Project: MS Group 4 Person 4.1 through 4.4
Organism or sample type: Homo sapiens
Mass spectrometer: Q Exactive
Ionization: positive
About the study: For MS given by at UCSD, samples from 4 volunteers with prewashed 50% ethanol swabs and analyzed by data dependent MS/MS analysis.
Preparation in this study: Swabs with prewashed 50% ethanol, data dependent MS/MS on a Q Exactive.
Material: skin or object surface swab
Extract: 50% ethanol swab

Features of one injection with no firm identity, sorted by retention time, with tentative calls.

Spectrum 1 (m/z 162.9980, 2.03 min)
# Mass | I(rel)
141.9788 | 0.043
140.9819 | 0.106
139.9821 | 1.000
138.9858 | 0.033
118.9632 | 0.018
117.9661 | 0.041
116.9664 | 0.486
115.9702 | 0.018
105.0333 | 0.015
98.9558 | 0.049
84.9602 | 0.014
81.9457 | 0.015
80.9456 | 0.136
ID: Likely inorganic or metal-containing ion.

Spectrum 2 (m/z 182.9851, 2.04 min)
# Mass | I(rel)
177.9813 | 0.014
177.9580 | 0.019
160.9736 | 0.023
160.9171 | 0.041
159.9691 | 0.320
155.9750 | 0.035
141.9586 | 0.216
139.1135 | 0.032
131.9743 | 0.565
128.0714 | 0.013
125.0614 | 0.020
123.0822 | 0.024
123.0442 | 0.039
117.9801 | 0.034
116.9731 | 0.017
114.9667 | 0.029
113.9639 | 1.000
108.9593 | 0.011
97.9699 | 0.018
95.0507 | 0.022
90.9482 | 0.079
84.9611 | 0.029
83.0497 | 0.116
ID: Likely inorganic or metal-containing ion.

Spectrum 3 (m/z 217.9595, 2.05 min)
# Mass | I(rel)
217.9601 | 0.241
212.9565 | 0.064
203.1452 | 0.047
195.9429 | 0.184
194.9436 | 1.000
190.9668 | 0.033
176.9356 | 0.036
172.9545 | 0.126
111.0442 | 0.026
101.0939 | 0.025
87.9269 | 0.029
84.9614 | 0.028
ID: Likely inorganic or metal-containing ion.

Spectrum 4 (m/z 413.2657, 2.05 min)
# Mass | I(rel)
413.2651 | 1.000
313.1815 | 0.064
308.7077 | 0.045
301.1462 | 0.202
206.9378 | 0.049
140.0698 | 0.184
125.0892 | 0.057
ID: Composition C24H38NaO4+; not identified further. This scan alone may not settle the call.

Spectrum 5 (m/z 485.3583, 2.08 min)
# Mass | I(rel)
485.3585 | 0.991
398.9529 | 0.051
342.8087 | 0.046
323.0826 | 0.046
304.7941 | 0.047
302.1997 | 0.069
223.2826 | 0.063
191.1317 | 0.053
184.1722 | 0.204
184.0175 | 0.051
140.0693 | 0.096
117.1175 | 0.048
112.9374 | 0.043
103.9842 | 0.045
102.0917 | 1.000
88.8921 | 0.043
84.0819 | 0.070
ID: Tentatively CC1(C)CC(OC(=O)CCC(=O)OC2CC(C)(C)N(CCO)C(C)(C)C2)CC(C)(C)N1CCO (C26H48N2O6, [M+H]+). This scan alone may not settle the call.
Ranked candidates for C26H48N2O6 [M+H]+: CC1(C)CC(OC(=O)CCC(=O)OC2CC(C)(C)N(CCO)C(C)(C)C2)CC(C)(C)N1CCO 0.67; CCON1C(C)(C)CC(OC(=O)CCC(=O)OC2CC(C)(C)N(OCC)C(C)(C)C2)CC1(C)C 0.04; not listed 0.29
Peaks: 84.0819 C5H10N+; 102.0917 C5H12NO+; 485.3585 C26H49N2O6+ precursor

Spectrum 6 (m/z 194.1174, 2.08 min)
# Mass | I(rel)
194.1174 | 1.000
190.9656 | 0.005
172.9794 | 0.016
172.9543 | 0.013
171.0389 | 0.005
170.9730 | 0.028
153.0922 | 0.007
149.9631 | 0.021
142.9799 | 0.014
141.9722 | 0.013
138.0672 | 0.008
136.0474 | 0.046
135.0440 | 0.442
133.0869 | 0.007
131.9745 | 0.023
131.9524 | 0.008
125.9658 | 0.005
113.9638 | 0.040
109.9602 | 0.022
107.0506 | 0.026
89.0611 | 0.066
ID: Composition C11H16NO2+; not identified further. This scan alone may not settle the call.
Peaks: 135.0440 C8H7O2+ (loss of C3H9N); 194.1174 C11H16NO2+ precursor

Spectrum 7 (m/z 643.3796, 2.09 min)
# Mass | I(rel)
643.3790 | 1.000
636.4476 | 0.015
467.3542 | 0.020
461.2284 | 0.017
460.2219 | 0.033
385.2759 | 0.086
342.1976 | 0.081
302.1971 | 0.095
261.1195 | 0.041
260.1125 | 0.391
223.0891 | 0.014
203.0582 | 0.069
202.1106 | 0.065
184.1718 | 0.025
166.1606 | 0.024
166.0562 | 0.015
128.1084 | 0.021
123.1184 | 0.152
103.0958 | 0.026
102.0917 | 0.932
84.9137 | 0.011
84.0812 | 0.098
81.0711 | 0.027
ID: Fragments with one fitting formula: 102.0917 C5H12NO+, 84.0812 C5H10N+. Ranked ion formulas (unconfirmed): C32H55N2O11+ (67% of fragment height). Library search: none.

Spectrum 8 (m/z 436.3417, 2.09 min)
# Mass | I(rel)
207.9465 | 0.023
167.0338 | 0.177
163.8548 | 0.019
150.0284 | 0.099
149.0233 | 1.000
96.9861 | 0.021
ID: Likely formula C26H42O4 ([M+NH4]+, ion C26H46NO4+). Likely class: Benzene and substituted derivatives.
Ranked candidates for C26H42O4 [M+NH4]+: Dinonyl phthalate, CCCCCCCCCOC(=O)c1ccccc1C(=O)OCCCCCCCCC 0.10; dinonan-2-yl benzene-1,3-dicarboxylate, CCCCCCCC(C)OC(=O)c1cccc(C(=O)OC(C)CCCCCCC)c1 0.03; Di(2,6-dimethyl-4-heptyl) phthalate, CC(C)CC(CC(C)C)OC(=O)c1ccccc1C(=O)OC(CC(C)C)CC(C)C 0.03; not listed 0.84
Peaks: 149.0233 C8H5O3+; 167.0338 C8H7O4+
